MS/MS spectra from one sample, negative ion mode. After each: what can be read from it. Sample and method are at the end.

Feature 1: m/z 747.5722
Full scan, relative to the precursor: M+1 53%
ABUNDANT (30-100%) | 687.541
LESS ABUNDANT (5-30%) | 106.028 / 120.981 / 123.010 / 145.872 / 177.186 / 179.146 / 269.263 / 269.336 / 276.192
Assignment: Tentative composition C45H79O8-. This scan alone may not settle the call. Much of the strong signal is not assigned to this ion. It comes off at 7.5 min. Energy setting: 35.

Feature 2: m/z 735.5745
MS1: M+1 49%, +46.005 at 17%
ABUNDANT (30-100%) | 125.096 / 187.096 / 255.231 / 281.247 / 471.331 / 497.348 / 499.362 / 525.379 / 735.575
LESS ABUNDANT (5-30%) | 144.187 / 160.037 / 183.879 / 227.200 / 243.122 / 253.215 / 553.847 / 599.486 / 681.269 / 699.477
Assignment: Ion C44H79O8-, likely [M-H]- of C44H80O8; structure open. It comes off at 7.6 min. Energy setting: 35.
Peak assignments: 125.096 C8H13O- | 187.096 C9H15O4- | 227.200 C14H27O2- | 243.122 C12H19O5- | 253.215 C16H29O2- | 255.231 C16H31O2- | 281.247 C18H33O2- | 471.331 C26H47O7- | 497.348 C28H49O7- | 499.362 C28H51O7- | 525.379 C30H53O7- | 599.486 C35H67O7- | 735.575 precursor

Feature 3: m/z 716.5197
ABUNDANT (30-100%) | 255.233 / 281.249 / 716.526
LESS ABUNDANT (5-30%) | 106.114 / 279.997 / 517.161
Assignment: Ion C39H75NO8P-, likely [M-H]- of C39H76NO8P; structure open. It comes off at 7.6 min. Energy setting: 35.
Peak assignments: 255.233 C16H31O2- | 281.249 C18H33O2- | 716.526 precursor

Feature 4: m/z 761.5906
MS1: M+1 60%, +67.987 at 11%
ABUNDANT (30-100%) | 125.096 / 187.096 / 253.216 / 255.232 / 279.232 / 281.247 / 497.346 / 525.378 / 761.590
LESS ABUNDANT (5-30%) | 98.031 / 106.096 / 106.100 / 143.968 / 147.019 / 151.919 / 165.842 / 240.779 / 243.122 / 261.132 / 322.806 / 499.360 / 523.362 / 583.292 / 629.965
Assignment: Tentative composition C46H81O8-. It comes off at 7.6 min. Energy setting: 35.
Peak assignments: 125.096 C8H13O- | 187.096 C9H15O4- | 243.122 C12H19O5- | 253.216 C16H29O2- | 255.232 C16H31O2- | 261.132 C12H21O6- | 279.232 C18H31O2- | 281.247 C18H33O2- | 497.346 C28H49O7- | 499.360 C28H51O7- | 523.362 C30H51O7- | 525.378 C30H53O7- | 761.590 precursor

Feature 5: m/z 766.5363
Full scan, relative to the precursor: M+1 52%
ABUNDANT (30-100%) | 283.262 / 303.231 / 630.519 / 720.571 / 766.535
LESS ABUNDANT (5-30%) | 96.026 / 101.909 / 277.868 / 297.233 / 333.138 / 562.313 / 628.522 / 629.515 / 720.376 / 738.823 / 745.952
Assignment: Tentatively the lipid PE 38:4 (C43H78NO8P, [M-H]-). It comes off at 7.6 min. Energy setting: 35.
Peak assignments: 283.262 C18H35O2- | 303.231 C20H31O2- | 629.515 C40H69O5- | 630.519 C36H73NO5P- | 766.535 precursor

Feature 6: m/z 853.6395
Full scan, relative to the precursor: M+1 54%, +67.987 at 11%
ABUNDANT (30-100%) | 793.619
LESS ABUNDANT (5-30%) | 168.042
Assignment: Tentatively the lipid PE-Cer 44:4;O2 (C46H87N2O6P, [M+CH3COO]-). This scan alone may not settle the call. It comes off at 7.6 min. Energy setting: 35.
Peak assignments: 168.042 C4H11NO4P- | 793.619 C46H86N2O6P- loss of C2H4O2

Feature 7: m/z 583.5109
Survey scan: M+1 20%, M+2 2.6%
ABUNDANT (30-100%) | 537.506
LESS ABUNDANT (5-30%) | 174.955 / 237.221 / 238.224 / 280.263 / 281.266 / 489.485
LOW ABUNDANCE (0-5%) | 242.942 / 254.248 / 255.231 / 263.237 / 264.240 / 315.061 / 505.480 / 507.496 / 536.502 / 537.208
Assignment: The ion is C35H68NO5-. What was isolated is the M+1 isotope of that ion. It comes off at 7.7 min. Energy setting: 35.

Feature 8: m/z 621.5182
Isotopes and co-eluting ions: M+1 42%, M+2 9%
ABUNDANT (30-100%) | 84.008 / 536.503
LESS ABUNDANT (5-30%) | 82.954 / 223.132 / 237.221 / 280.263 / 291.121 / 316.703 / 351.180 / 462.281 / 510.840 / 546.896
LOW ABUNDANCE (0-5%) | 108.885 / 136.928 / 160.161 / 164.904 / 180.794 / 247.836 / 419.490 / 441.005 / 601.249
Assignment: Formula candidates: C37H69N2O5- (score 0.25, explains 48%). It comes off at 7.7 min. Energy setting: 35.

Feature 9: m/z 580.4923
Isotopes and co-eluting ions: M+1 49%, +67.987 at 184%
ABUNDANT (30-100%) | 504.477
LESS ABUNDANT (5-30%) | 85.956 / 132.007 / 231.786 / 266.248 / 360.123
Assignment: Tentative composition C35H66NO5-. It comes off at 7.7 min. Energy setting: 35.
Peak assignments: 266.248 C17H32NO- | 504.477 C33H62NO2- loss of C2H4O3

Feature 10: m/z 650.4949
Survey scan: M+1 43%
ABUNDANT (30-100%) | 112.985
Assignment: Tentatively the lipid Cer 34:1;O2 (C34H67NO3, [M+CF3COO]-). Another ion of the same compound would help confirm this. It comes off at 7.7 min. Energy setting: 35.
Peak assignments: 112.985 C2F3O2-

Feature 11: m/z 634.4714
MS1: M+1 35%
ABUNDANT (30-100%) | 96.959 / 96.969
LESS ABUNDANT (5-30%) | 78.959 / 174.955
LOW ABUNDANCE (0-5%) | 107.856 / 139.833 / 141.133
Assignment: Formula candidates: C34H70NO5P2- (score 0.19, explains 70%). It comes off at 7.7 min. Energy setting: 35.

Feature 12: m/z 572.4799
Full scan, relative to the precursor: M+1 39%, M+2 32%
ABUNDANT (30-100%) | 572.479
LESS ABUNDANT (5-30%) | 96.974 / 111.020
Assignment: The ion is C34H67ClNO3-. Another ion of the same compound would help confirm this. It comes off at 7.7 min. Energy setting: 35.

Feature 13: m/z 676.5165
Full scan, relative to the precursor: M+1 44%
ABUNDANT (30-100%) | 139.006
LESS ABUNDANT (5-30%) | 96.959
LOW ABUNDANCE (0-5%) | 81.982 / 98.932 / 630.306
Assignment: The ion is C38H71NNaO7-. Another ion of the same compound would help confirm this. Much of the strong signal is not assigned to this ion. It comes off at 7.8 min. Energy setting: 35.

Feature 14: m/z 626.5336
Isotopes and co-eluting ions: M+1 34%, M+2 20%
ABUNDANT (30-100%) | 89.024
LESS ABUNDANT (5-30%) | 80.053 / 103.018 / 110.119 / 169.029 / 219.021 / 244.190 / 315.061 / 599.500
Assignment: Tentative composition C37H72NO6-. This scan alone may not settle the call. It comes off at 7.8 min. Energy setting: 35.
Peak assignments: 89.024 C3H5O3- | 244.190 C13H26NO3-

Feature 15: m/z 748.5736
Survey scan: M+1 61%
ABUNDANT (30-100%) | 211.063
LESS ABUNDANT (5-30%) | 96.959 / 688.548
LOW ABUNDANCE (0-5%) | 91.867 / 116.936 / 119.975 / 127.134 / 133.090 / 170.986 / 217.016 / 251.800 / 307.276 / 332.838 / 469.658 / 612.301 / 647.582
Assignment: Formula candidates: C41H84NO6P2- (score 0.43, explains 67%). It comes off at 7.8 min. Energy setting: 35.

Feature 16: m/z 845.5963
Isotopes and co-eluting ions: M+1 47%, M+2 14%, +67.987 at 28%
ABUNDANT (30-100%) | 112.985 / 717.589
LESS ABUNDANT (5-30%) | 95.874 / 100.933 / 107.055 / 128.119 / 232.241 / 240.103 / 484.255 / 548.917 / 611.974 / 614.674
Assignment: Tentative composition C43H87N2NaO10P-. Another ion of the same compound would help confirm this. It comes off at 7.8 min. Energy setting: 35.
Peak assignments: 112.985 C2H2NaO4- | 240.103 C15H14NO2-

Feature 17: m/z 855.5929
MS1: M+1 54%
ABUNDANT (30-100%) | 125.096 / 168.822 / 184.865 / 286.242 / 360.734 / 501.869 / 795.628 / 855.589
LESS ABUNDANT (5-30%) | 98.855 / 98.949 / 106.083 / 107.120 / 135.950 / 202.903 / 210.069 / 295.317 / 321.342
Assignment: Tentative composition C49H84NaO10-. Another ion of the same compound would help confirm this. Much of the strong signal is not assigned to this ion. It comes off at 7.8 min. Energy setting: 35.

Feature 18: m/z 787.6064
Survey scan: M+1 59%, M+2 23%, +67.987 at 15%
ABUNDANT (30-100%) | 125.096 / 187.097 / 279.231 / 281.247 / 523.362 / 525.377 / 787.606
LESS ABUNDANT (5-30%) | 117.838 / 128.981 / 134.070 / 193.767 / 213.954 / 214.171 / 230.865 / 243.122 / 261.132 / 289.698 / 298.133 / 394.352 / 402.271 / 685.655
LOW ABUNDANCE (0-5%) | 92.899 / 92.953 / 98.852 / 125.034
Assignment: Tentative composition C48H83O8-. It comes off at 7.8 min. Energy setting: 35.
Peak assignments: 125.096 C8H13O- | 128.981 C4HO5- | 187.097 C9H15O4- | 243.122 C12H19O5- | 261.132 C12H21O6- | 279.231 C18H31O2- | 281.247 C18H33O2- | 523.362 C30H51O7- | 525.377 C30H53O7- | 787.606 precursor

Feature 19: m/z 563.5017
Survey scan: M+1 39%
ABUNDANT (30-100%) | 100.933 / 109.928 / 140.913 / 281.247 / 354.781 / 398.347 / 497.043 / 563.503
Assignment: The ion is C36H67O4-. This scan alone may not settle the call. Much of the strong signal is not assigned to this ion. It comes off at 7.9 min. Energy setting: 35.

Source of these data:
Source: Homo sapiens
Acquired on: Obitrap ID-X Tribrid
This injection: decomposition stage: Fresh; method: HILIC, negative ESI, metabolomics; clinical group: deceased body donor; material: tibial bone; time: 2-10 days (fresh, pre-placement)
Data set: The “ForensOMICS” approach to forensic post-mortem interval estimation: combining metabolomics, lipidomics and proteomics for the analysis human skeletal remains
